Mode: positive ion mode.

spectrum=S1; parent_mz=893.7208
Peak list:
893.7222(999) precursor
875.7117(290) C57H95O6+ (H2O lost)
613.4816(257) C39H65O5+
599.5023(82) C39H67O4+
611.4661(42) C39H63O5+
890.7386(34)
615.4971(32) C39H67O5+
793.6324(31) C51H85O6+ (C6H12O lost)
595.4709(23) C39H63O4+
557.4559(21) C36H61O4+
END
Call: Best ion formula, uncertain: C57H97O7+. Retention 8.8 min.

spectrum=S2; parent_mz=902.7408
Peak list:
902.7397(999) precursor
629.4761(953) C39H65O6+
605.4764(612) C37H65O6+
575.5026(612) C37H67O4+
867.7073(399) C55H95O7+ (H2O + NH3 lost)
851.7118(372)
573.4874(269) C37H65O4+
885.7180(212) C55H97O8+ (NH3 lost)
293.2123(174) C18H29O3+
849.6974(148) C55H93O6+ (2 H2O + NH3 lost)
END
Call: Best ion formula, uncertain: C55H100NO8+. Retention 8.7 min.

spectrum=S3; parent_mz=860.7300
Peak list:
843.7047(999) C53H95O7+ (NH3 lost)
860.7296(660) precursor
587.4653(262) C37H63O5+
589.4816(229) C37H65O5+
549.4861(219) C35H65O4+
615.4966(203) C39H67O5+
561.4501(191) C35H61O5+
277.2159(157) C18H29O2+
834.6984(134)
817.6899(96) C51H93O7+ (C2H5N lost)
END
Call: Best ion formula, uncertain: C53H98NO7+. Retention 9.1 min.

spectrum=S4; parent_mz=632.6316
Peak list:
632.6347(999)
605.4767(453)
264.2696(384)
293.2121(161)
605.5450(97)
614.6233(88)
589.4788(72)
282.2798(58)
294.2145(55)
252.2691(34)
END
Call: Best ion formula, uncertain: C42H82NO2+. Retention 8.9 min.

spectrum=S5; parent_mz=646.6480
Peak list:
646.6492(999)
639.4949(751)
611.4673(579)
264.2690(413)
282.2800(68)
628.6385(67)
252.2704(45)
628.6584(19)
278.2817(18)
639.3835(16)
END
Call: Best ion formula, uncertain: C43H84NO2+. Retention 9.0 min.

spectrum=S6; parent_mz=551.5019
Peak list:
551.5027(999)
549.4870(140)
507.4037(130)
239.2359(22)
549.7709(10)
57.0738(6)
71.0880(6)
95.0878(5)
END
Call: Best ion formula, uncertain: C35H67O4+. Retention 9.1 min.

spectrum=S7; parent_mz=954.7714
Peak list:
954.7699(999) precursor
919.7386(146) C59H99O7+ (H2O + NH3 lost)
945.7820(133)
903.7432(130)
936.7615(100) C59H102NO7+ (H2O lost)
601.5175(72) C39H69O4+
901.7266(63) C59H97O6+ (2 H2O + NH3 lost)
615.4971(50) C39H67O5+
625.5183(46) C41H69O4+
637.4818(37) C41H65O5+
END
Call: Best ion formula, uncertain: C59H104NO8+. Confidence 0.77. Retention 8.9 min.

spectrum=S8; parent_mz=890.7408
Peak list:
890.7427(999) precursor
839.7120(232)
383.3167(226) C23H43O4+
855.7073(215) C54H95O7+ (H2O + NH3 lost)
561.4881(194) C36H65O4+
551.5035(162) C35H67O4+
613.4822(153)
575.4659(103) C36H63O5+
656.5826(87) C39H78NO6+
872.7366(84) C54H98NO7+ (H2O lost)
END
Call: Best ion formula, uncertain: C54H100NO8+. Confidence 0.77. Retention 8.7 min.

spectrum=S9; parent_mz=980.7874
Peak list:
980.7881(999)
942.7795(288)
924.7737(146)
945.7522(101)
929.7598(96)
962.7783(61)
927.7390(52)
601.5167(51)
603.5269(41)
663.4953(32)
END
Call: Losses from the precursor: H2O to 962.7783, H2O + NH3 to 945.7522. Retention 9.0 min.

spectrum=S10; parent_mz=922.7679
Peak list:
922.7673(999) precursor
577.5168(528) C37H69O4+
615.4968(406)
589.4813(286) C37H65O5+
747.6119(275) C46H83O7+ (C9H21NO2 lost)
871.7384(270)
491.3739(121) C30H51O5+
493.3885(102) C30H53O5+
467.3724(93) C28H51O5+
631.4922(87)
END
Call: Best ion formula, uncertain: C55H104NO9+. Retention 8.7 min.

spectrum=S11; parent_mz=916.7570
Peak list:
916.7524(999) precursor
883.7003(464)
865.7183(220)
881.7219(170) C56H97O7+ (H2O + NH3 lost)
898.7499(100) C56H100NO7+ (H2O lost)
795.6094(96)
629.4764(84) C39H65O6+
587.5003(76) C38H67O4+
601.4851(70) C38H65O5+
589.5174(66) C38H69O4+
END
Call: Best ion formula, uncertain: C56H102NO8+. Confidence 0.88. Retention 8.8 min.

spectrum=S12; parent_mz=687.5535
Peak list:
623.4999(999)
571.4709(833) C35H64NaO4+ (C6H12O2 lost)
687.5560(694) precursor
549.4886(591)
409.3316(95)
337.2733(63)
549.4092(59) C31H58NaO6+ (C10H18 lost)
431.3143(38)
571.3995(25)
261.2198(24)
END
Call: Ion C41H76NaO6+, likely [M+Na]+ of C41H76O6; structure open. Likely class: Glycerolipids. This scan alone may not settle the call. Confidence 0.82. Retention 8.9 min.

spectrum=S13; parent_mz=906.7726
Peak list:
906.7728(999) precursor
615.4977(491)
871.7385(459) C55H99O7+ (H2O + NH3 lost)
577.5182(425) C37H69O4+
589.4823(347) C37H65O5+
747.6138(285) C46H83O7+ (C9H21NO lost)
853.7283(150) C55H97O6+ (2 H2O + NH3 lost)
893.7231(136)
491.3738(115) C30H51O5+
277.2170(57) C18H29O2+
END
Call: Ion formula C55H104NO8+; adduct and structure open. Likely class: Glycerolipids. Confidence 0.99. Retention 8.8 min.

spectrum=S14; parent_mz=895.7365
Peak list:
895.7368(999) precursor
613.4816(498) C39H65O5+
877.7272(487) C57H97O6+ (H2O lost)
615.4966(298) C39H67O5+
601.5179(259) C39H69O4+
795.6500(58) C51H87O6+ (C6H12O lost)
277.2171(51) C18H29O2+
755.6180(51) C48H83O6+ (C9H16O lost)
595.4721(46) C39H63O4+
599.5026(44) C39H67O4+
END
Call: Best ion formula, uncertain: C57H99O7+. Retention 9.0 min.

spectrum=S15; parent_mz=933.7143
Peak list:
933.7172(999) precursor
915.7042(160) C57H96NaO7+ (H2O lost)
845.6260(123) C52H86NaO7+ (C5H12O lost)
616.5012(120)
898.7581(117)
615.4983(100)
577.5195(60)
774.6314(58)
764.5917(48)
604.5365(46)
END
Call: Best ion formula, uncertain: C57H98NaO8+. Retention 8.7 min.

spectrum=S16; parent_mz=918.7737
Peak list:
901.7513(999) C56H101O8+ (NH3 lost)
883.7370(950) C56H99O7+ (H2O + NH3 lost)
867.7403(863)
589.5167(842) C38H69O4+
613.4806(598)
603.4975(424) C38H67O5+
865.7263(348) C56H97O6+ (2 H2O + NH3 lost)
900.7626(338) C56H102NO7+ (H2O lost)
631.4908(227) C39H67O6+
619.4911(222) C38H67O6+
END
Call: Best ion formula, uncertain: C56H104NO8+. Confidence 0.90. Retention 9.1 min.

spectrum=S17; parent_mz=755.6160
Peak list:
755.6188(999) precursor
734.6284(190)
601.5191(118) C39H69O4+ (C9H14O2 lost)
629.5479(72) C41H73O4+ (C7H10O2 lost)
473.3625(63) C30H49O4+
437.3600(60) C27H49O4+
407.3161(51) C25H43O4+
737.6086(29) C48H81O5+ (H2O lost)
435.3464(23) C27H47O4+
734.5668(20)
END
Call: Best ion formula, uncertain: C48H83O6+. Confidence 0.55. Retention 9.0 min.

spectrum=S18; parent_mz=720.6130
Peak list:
720.6115(999) precursor
577.5164(661) C37H69O4+ (C7H13NO2 lost)
409.3297(412) C25H45O4+
383.3129(330) C23H43O4+
601.5141(303)
423.3444(261) C26H47O4+
421.3286(228) C26H45O4+
697.5109(77)
407.3120(68)
615.5304(67) C40H71O4+ (C4H11NO2 lost)
END
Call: Best ion formula, uncertain: C44H82NO6+. Retention 8.8 min.

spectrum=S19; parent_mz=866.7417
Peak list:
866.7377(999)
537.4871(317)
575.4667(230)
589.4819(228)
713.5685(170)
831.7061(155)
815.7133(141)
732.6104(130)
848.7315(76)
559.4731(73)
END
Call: Best ion formula, uncertain: C52H100NO8+. Retention 8.9 min.

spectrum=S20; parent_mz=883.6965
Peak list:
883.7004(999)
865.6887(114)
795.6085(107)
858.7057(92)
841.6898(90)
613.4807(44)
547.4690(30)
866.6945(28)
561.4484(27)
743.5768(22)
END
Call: Losses from the precursor: H2O to 865.6887, C2H2O to 841.6898. Retention 8.8 min.

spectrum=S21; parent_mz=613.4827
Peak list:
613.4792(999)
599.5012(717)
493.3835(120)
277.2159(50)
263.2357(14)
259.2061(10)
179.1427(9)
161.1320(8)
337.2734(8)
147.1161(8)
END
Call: Best ion formula, uncertain: C39H65O5+. This ion alone may not settle the call. Retention 8.8 min.

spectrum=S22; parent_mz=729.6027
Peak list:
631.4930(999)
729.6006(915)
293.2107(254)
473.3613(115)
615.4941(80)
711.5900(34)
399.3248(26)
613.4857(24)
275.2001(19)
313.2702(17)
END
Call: Tentative formulas, best first: C46H81O6+ (score 0.80, explains 96%). The first would be C46H80O6 as [M+H]+. Under C46H81O6+: fragment formulas: 631.4930 C39H67O6+, 615.4941 C39H67O5+, 473.3613 C30H49O4+, 293.2107 C18H29O3+. Retention 9.0 min.

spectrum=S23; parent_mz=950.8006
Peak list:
950.7965(999) precursor
605.5484(192) C39H73O4+
615.4960(104)
918.7308(101)
899.7681(72)
617.5121(64) C39H69O5+
775.6434(49) C48H87O7+ (C9H21NO2 lost)
493.3866(39)
589.5161(35) C38H69O4+
495.4026(33)
END
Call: Best ion formula, uncertain: C57H108NO9+. Retention 9.1 min.

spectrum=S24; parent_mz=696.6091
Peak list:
696.6124(999) precursor
646.6470(666)
397.3305(310) C24H45O4+
264.2689(230) C18H34N+
591.5310(229) C38H71O4+ (C4H11NO2 lost)
409.3294(228) C25H45O4+
577.5186(210) C37H69O4+ (C5H13NO2 lost)
423.3470(186) C26H47O4+
395.3144(124) C24H43O4+
639.4952(105)
END
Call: Best ion formula, uncertain: C42H82NO6+. Likely class: Glycerolipids. Confidence 0.69. Retention 9.0 min.

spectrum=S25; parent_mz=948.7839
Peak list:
948.7834(999) precursor
603.5328(500) C39H71O4+
615.4965(497) C39H67O5+
773.6277(417) C48H85O7+ (C9H21NO2 lost)
897.7527(349)
631.4930(162) C39H67O6+
613.4824(156)
493.3885(132) C30H53O5+
491.3727(110) C30H51O5+
617.5133(94) C39H69O5+
END
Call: Best ion formula, uncertain: C57H106NO9+. Retention 8.8 min.

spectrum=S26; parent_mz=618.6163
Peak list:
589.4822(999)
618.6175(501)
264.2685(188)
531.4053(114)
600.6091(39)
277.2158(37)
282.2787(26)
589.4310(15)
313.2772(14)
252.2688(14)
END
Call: Best ion formula, uncertain: C41H80NO2+. Some main peaks are unassigned, so the spectrum may be mixed. Retention 8.7 min.

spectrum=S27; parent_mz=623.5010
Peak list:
571.4707(999) C37H63O4+ (C4H4 lost)
549.4878(619)
623.5021(590) precursor
409.3259(141)
337.2739(49) C21H37O3+
549.4115(44)
317.2497(16)
311.2571(14)
621.5292(11)
243.2107(10)
END
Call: Best ion formula, uncertain: C41H67O4+. Retention 8.9 min.

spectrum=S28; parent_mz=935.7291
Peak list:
935.7306(999) precursor
917.7195(251) C57H98NaO7+ (H2O lost)
847.6417(126) C52H88NaO7+ (C5H12O lost)
766.6079(79)
795.6105(71)
765.5995(52)
601.5173(50)
918.7274(50)
682.5140(42)
900.7720(36)
END
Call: Best ion formula, uncertain: C57H100NaO8+. Retention 9.0 min.

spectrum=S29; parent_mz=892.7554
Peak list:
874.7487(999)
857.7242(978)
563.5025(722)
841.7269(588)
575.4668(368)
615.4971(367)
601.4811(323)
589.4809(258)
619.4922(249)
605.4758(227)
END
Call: Losses from the precursor: H2O to 874.7487, H2O + NH3 to 857.7242. Retention 9.1 min.

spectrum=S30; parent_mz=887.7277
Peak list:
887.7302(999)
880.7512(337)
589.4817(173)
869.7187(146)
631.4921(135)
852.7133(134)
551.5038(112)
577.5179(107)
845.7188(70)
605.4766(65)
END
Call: Losses from the precursor: H2O to 869.7187, C2H2O to 845.7188. Retention 8.7 min.

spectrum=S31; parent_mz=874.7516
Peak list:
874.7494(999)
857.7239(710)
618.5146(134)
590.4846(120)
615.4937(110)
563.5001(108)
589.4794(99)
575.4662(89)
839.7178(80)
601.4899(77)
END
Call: Losses from the precursor: NH3 to 857.7239, H2O + NH3 to 839.7178. Retention 9.1 min.

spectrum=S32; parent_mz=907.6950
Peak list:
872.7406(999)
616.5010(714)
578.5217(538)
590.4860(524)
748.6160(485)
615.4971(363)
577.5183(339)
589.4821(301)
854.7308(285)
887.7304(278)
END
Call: Ion formula C55H96NaO8+; adduct and structure open. Likely class: Glycerolipids. This ion alone may not settle the call. Confidence 0.97. Retention 8.7 min.

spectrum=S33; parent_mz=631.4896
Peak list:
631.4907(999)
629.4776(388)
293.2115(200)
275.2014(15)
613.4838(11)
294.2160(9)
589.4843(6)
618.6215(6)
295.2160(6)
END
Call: Best ion formula, uncertain: C39H67O6+. Retention 8.7 min.

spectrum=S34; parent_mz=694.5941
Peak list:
694.5972(999) precursor
631.4915(658)
397.3303(321) C24H45O4+
575.5021(225) C37H67O4+ (C5H13NO2 lost)
421.3301(211) C26H45O4+
407.3139(208) C25H43O4+
589.5179(203) C38H69O4+ (C4H11NO2 lost)
293.2112(100) C18H29O3+
629.4749(95)
395.3171(50) C24H43O4+
END
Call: Ion formula C42H80NO6+; adduct and structure open. Likely class: Glycerolipids. Confidence 0.97. Retention 8.7 min.

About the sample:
Species: Rattus norvegicus
Preparation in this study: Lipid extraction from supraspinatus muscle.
Setting: left shoulder
Material: supraspinatus muscle
Health: rotator cuff tear
Time: 60 days after surgery
Data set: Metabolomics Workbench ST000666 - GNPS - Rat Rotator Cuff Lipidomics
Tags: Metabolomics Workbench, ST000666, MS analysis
